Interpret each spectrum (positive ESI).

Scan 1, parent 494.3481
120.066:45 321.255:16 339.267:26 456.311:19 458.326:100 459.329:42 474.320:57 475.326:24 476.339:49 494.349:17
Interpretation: Ion formula C28H48NO6+; adduct and structure open. A better scan would help confirm this. RT 285 s.

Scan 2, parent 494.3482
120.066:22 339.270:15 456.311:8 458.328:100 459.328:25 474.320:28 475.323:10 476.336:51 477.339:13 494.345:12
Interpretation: Tentatively Thr-DCA, CC(O)C(NC(=O)CCC(C)C1CCC2C3CCC4CC(O)CCC4(C)C3CC(O)C12C)C(=O)O or a related isomer (C28H47NO6, [M+H]+). RT 286 s.
Assigned peaks: 494.345 = precursor; 476.336 = C28H46NO5+ loss of H2O; 458.328 = C28H44NO4+ loss of 2 H2O; 120.066 = C4H10NO3+

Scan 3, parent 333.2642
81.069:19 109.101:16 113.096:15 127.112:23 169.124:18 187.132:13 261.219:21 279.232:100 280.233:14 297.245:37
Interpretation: Likely formula C18H36O5 ([M+H]+, ion C18H37O5+). A better scan would help confirm this. RT 286 s.
Assigned peaks: 279.232 = C18H31O2+ loss of 3 H2O; 127.112 = C8H15O+; 113.096 = C7H13O+; 109.101 = C8H13+; 81.069 = C6H9+
Candidates for C18H36O5 [M+H]+, with the chance of each: Isophloionolic acid, O=C(O)CCCCCCCC(O)C(O)CCCCCCCCO 12%; 9,10,12-trihydroxyoctadecanoic acid, CCCCCCC(O)CC(O)C(O)CCCCCCCC(=O)O 8%; 9,10,13-trihydroxystearic acid, CCCCCC(O)CCC(O)C(O)CCCCCCCC(=O)O 6%; 9,10,14-trihydroxyoctadecanoic acid, CCCCC(O)CCCC(O)C(O)CCCCCCCC(=O)O 3%; something else 71%

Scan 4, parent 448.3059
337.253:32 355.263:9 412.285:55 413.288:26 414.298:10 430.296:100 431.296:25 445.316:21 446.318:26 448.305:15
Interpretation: Tentatively glycocholic acid, CC(CCC(=O)NCC(=O)O)C1CCC2C3C(O)CC4CC(O)CCC4(C)C3CC(O)C12C or a related isomer (C26H43NO6, [M+H-H2O]+). Likely class: Steroids and steroid derivatives. A better scan would help confirm this. RT 287 s.
Assigned peaks: 448.305 = precursor; 430.296 = C26H40NO4+ loss of H2O; 412.285 = C26H38NO3+ loss of 2 H2O; 355.263 = C24H35O2+ loss of C2H7NO3; 337.253 = C24H33O+ loss of C2H9NO4

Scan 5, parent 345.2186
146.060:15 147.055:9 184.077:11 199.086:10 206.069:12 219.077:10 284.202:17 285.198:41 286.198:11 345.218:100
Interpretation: Tentative composition C20H29N2O3+. A better scan would help confirm this. RT 288 s.

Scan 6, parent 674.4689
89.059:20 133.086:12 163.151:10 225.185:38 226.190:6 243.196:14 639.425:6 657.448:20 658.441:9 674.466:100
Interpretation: Tentative composition C32H68NO13+. The call may need more than this one scan. RT 289 s.
Assigned peaks: 674.466 = precursor; 243.196 = C14H27O3+; 225.185 = C14H25O2+; 133.086 = C6H13O3+; 89.059 = C4H9O2+
Candidates for C32H64O13 [M+NH4]+, with the chance of each: CCCCCCCCCC(=O)OCCOCCOCCOCCOCCOCCOCCOCCOCCOCCOCCO 47%; something else 53%

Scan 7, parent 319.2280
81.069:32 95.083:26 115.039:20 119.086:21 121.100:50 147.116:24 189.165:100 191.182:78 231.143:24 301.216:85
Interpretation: Neutral losses: H2O to 301.216. By mass alone: 119.086 C9H11+, 115.039 C5H7O3+. RT 292 s.

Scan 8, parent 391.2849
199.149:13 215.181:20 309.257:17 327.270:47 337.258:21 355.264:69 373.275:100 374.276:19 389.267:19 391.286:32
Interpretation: Tentatively 12-Ketolithocholic acid, CC(CCC(=O)O)C1CCC2C3CCC4CC(O)CCC4(C)C3CC(=O)C12C (C24H38O4, [M+H]+). RT 292 s.
Assigned peaks: 391.286 = precursor; 373.275 = C24H37O3+ loss of H2O; 355.264 = C24H35O2+ loss of 2 H2O; 309.257 = C23H33+ loss of CH6O4; 199.149 = C15H19+ loss of C9H20O4
Candidates for C24H38O4 [M+H]+, with the chance of each: 12-Ketolithocholic acid, CC(CCC(=O)O)C1CCC2C3CCC4CC(O)CCC4(C)C3CC(=O)C12C 56%; CC(CCC(=O)O)C1CCC2C3CCC4CCCCC4(C)C3C(=O)C(O)C12C 7%; 3beta-Hydroxy-11-oxo-5beta-cholan-24-oic Acid, CC(CCC(=O)O)C1CCC2C3CCC4CC(O)CCC4(C)C3C(=O)CC12C 4%; 3a,7k-chenodeoxy-cholic-acid, CC(CCC(=O)O)C1CCC2C3C(=O)CC4CC(O)CCC4(C)C3CCC12C 4%; 7beta-Hydroxy-12-oxo-5beta-cholan-24-oic Acid, CC(CCC(=O)O)C1CCC2C3C(O)CC4CCCCC4(C)C3CC(=O)C12C 4%; something else 25%

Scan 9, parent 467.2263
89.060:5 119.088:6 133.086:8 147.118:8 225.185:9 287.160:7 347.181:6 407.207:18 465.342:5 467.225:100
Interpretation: Tentative composition C22H36NaO9+. A better scan would help confirm this. RT 293 s.

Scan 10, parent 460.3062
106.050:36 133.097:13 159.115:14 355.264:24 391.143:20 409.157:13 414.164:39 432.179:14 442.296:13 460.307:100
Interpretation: Tentative composition C27H42NO5+. RT 295 s.

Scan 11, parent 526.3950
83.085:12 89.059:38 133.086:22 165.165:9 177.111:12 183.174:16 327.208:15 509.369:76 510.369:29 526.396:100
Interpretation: Tentative composition C26H56NO9+. The call may need more than this one scan. RT 296 s.
Assigned peaks: 526.396 = precursor; 509.369 = C26H53O9+ loss of NH3; 183.174 = C12H23O+; 133.086 = C6H13O3+; 83.085 = C6H11+
Candidates for C26H52O9 [M+NH4]+, with the chance of each: CCCCCCCCCCCCOCCOCCOCCOCCOCCOCCOCC(=O)O 9%; CCCCCCCCOCCOCCOCCOCCOCCOCCOCC(=O)OC(C)(C)C 3%; something else 88%

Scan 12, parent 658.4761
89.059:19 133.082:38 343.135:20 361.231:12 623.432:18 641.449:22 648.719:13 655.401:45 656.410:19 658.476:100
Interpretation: Neutral losses: NH3 to 641.449. By mass alone: 89.059 C4H9O2+. Possible markers: 89.059 (polyethylene glycol unit). RT 296 s.

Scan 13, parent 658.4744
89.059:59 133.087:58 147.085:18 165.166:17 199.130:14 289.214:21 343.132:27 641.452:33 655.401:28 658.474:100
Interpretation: Tentative composition C32H68NO12+. The call may need more than this one scan. RT 300 s.

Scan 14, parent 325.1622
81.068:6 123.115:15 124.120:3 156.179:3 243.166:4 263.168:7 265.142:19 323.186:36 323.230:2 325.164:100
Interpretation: Tentative composition C15H26NaO6+. RT 300 s.

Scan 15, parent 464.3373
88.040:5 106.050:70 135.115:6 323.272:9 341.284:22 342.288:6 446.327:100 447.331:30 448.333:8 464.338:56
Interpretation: Ion formula C27H46NO5+; adduct and structure open. A better scan would help confirm this. RT 301 s.
Assigned peaks: 464.338 = precursor; 446.327 = C27H44NO4+ loss of H2O; 341.284 = C24H37O+ loss of C3H9NO4; 106.050 = C3H8NO3+; 88.040 = C3H6NO2+
Candidates for C27H45NO5 [M+H]+, with the chance of each: CNCC(=O)C1CC(O)CC2CC(O)C3C4CCC(C(C)CCC(=O)O)C4(C)CCC3C21C 8%; Sarcoursodeoxycholic acid, CC(CCC(=O)N(C)CC(=O)O)C1CCC2C3C(O)CC4CC(O)CCC4(C)C3CCC12C 4%; COC(=O)CNC(=O)CCC(C)C1CCC2C3C(O)CC4CC(O)CCC4(C)C3CCC12C 3%; something else 85%

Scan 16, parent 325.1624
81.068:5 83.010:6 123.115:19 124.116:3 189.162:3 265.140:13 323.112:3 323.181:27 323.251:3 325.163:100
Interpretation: Tentative composition C15H26NaO6+. RT 301 s.

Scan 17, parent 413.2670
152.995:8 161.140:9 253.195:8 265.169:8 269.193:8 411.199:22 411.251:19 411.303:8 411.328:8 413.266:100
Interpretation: Tentative composition C24H38NaO4+. A better scan would help confirm this. RT 305 s.

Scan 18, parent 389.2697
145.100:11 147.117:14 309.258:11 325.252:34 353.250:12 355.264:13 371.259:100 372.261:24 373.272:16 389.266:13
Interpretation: Ion formula C24H37O4+; adduct and structure open. RT 305 s.

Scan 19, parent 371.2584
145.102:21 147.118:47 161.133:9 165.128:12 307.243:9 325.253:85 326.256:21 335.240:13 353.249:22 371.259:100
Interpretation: Ion formula C24H35O3+; adduct and structure open. A better scan would help confirm this. RT 306 s.
Assigned peaks: 371.259 = precursor; 325.253 = C23H33O+ loss of CH2O2; 165.128 = C11H17O+; 161.133 = C12H17+; 147.118 = C11H15+; 145.102 = C11H13+

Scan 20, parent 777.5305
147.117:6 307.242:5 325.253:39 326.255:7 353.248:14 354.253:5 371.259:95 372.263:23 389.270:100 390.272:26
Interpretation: Ion formula C48H73O8+; adduct and structure open. RT 307 s.

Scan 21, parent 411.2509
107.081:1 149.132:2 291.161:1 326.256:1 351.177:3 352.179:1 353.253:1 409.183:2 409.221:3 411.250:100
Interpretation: Tentative composition C24H36NaO4+. A better scan would help confirm this. RT 308 s.

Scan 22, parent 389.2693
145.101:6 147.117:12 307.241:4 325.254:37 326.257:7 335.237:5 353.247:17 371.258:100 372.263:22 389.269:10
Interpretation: Tentatively 3,12-Diketocholanic acid, CC(CCC(=O)O)C1CCC2C3CCC4CC(=O)CCC4(C)C3CC(=O)C12C or a related isomer (C24H36O4, [M+H]+). RT 308 s.
Assigned peaks: 389.269 = precursor; 371.258 = C24H35O3+ loss of H2O; 353.247 = C24H33O2+ loss of 2 H2O; 335.237 = C24H31O+ loss of 3 H2O; 307.241 = C23H31+ loss of CH6O4; 147.117 = C11H15+; 145.101 = C11H13+
Candidates for C24H36O4 [M+H]+, with the chance of each: 3,12-Diketocholanic acid, CC(CCC(=O)O)C1CCC2C3CCC4CC(=O)CCC4(C)C3CC(=O)C12C 32%; 7,12-Dioxo-5beta-cholan-24-oic acid, CC(CCC(=O)O)C1CCC2C3C(=O)CC4CCCCC4(C)C3CC(=O)C12C 5%; something else 63%

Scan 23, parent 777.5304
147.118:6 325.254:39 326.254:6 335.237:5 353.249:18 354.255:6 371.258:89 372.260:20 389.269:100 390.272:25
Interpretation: Tentative composition C48H73O8+. A better scan would help confirm this. RT 308 s.
Assigned peaks: 389.269 = C24H37O4+; 371.258 = C24H35O3+; 335.237 = C24H31O+

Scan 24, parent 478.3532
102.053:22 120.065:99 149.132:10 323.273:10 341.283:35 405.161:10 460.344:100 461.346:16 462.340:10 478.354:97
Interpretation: Ion formula C28H48NO5+; adduct and structure open. A better scan would help confirm this. RT 311 s.

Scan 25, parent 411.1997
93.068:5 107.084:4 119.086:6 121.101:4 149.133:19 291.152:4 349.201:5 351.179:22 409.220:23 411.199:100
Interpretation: Likely formula C19H32O8 ([M+Na]+, ion C19H32NaO8+). A better scan would help confirm this. RT 312 s.
Assigned peaks: 411.199 = precursor; 351.179 = C17H28NaO6+ loss of C2H4O2; 149.133 = C11H17+; 121.101 = C9H13+; 119.086 = C9H11+

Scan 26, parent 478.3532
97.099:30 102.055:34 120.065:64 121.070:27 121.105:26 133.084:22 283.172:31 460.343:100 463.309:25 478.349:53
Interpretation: Ion formula C28H48NO5+; adduct and structure open. Some main peaks are unassigned, so the spectrum may be mixed. RT 312 s.

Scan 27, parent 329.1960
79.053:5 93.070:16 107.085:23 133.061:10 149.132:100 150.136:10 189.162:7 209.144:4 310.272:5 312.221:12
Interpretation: Likely formula C17H28O6 ([M+H]+, ion C17H29O6+). RT 312 s.
Assigned peaks: 149.132 = C11H17+ loss of C6H12O6; 107.085 = C8H11+; 93.070 = C7H9+; 79.053 = C6H7+

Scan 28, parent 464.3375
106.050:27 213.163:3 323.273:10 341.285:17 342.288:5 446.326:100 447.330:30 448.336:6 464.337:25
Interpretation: Tentatively serinolithocholic acid, CC(CCC(=O)NC(CO)C(=O)O)C1CCC2C3CCC4CC(O)CCC4(C)C3CCC12C (C27H45NO5, [M+H]+). RT 313 s.
Assigned peaks: 464.337 = precursor; 446.326 = C27H44NO4+ loss of H2O; 341.285 = C24H37O+ loss of C3H9NO4; 323.273 = C24H35+ loss of C3H11NO5; 106.050 = C3H8NO3+
Candidates for C27H45NO5 [M+H]+, with the chance of each: serinolithocholic acid, CC(CCC(=O)NC(CO)C(=O)O)C1CCC2C3CCC4CC(O)CCC4(C)C3CCC12C 64%; something else 36%

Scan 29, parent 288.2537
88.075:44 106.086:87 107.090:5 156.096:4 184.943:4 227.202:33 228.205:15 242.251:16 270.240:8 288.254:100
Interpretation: Tentatively Lauryl diethanolamide, CCCCCCCCCCCC(=O)N(CCO)CCO or a related isomer (C16H33NO3, [M+H]+). A better scan would help confirm this. RT 313 s.
Assigned peaks: 288.254 = precursor; 106.086 = C4H12NO2+ loss of C12H22O; 88.075 = C4H10NO+
Candidates for C16H33NO3 [M+H]+, with the chance of each: Lauryl diethanolamide, CCCCCCCCCCCC(=O)N(CCO)CCO 39%; something else 61%

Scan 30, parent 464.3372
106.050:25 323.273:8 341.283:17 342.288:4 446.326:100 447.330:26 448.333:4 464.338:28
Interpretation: Tentatively serinolithocholic acid, CC(CCC(=O)NC(CO)C(=O)O)C1CCC2C3CCC4CC(O)CCC4(C)C3CCC12C (C27H45NO5, [M+H]+). Likely class: Steroids and steroid derivatives. RT 314 s.
Assigned peaks: 464.338 = precursor; 446.326 = C27H44NO4+ loss of H2O; 341.283 = C24H37O+ loss of C3H9NO4; 323.273 = C24H35+ loss of C3H11NO5; 106.050 = C3H8NO3+
Candidates for C27H45NO5 [M+H]+, with the chance of each: serinolithocholic acid, CC(CCC(=O)NC(CO)C(=O)O)C1CCC2C3CCC4CC(O)CCC4(C)C3CCC12C 64%; something else 36%

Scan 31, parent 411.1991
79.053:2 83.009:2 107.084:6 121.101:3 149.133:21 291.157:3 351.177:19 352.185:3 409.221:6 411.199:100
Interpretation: Ion formula C19H32NaO8+; adduct and structure open. A better scan would help confirm this. RT 314 s.
Assigned peaks: 411.199 = precursor; 351.177 = C17H28NaO6+ loss of C2H4O2; 291.157 = C15H24NaO4+ loss of C4H8O4; 149.133 = C11H17+; 121.101 = C9H13+; 83.009 = C2H4NaO2+

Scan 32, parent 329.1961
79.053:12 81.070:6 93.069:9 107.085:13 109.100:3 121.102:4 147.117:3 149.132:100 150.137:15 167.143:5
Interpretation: Likely formula C17H28O6 ([M+H]+, ion C17H29O6+). RT 314 s.
Assigned peaks: 167.143 = C11H19O+ loss of C6H10O5; 149.132 = C11H17+ loss of C6H12O6; 107.085 = C8H11+; 93.069 = C7H9+; 81.070 = C6H9+; 79.053 = C6H7+

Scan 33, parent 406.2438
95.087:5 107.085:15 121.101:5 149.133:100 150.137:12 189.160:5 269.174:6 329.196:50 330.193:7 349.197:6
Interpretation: Tentative composition C19H36NO8+. A better scan would help confirm this. RT 314 s.
Assigned peaks: 329.196 = C17H29O6+ loss of C2H7NO2; 269.174 = C15H25O4+ loss of C4H11NO4; 149.133 = C11H17+; 121.101 = C9H13+; 107.085 = C8H11+

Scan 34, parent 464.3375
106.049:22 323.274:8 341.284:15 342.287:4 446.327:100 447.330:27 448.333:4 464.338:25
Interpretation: Tentatively serinolithocholic acid, CC(CCC(=O)NC(CO)C(=O)O)C1CCC2C3CCC4CC(O)CCC4(C)C3CCC12C (C27H45NO5, [M+H]+). RT 314 s.
Assigned peaks: 464.338 = precursor; 446.327 = C27H44NO4+ loss of H2O; 341.284 = C24H37O+ loss of C3H9NO4; 106.049 = C3H8NO3+
Candidates for C27H45NO5 [M+H]+, with the chance of each: serinolithocholic acid, CC(CCC(=O)NC(CO)C(=O)O)C1CCC2C3CCC4CC(O)CCC4(C)C3CCC12C 64%; something else 36%

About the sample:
Species: Homo sapiens
Instrument: maXis impact HD
Study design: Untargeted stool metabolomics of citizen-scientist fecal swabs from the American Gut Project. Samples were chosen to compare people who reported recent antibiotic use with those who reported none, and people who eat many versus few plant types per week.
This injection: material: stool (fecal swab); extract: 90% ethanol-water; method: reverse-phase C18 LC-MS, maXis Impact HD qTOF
Dataset: American Gut Phase 1 - Metabolomics
MassIVE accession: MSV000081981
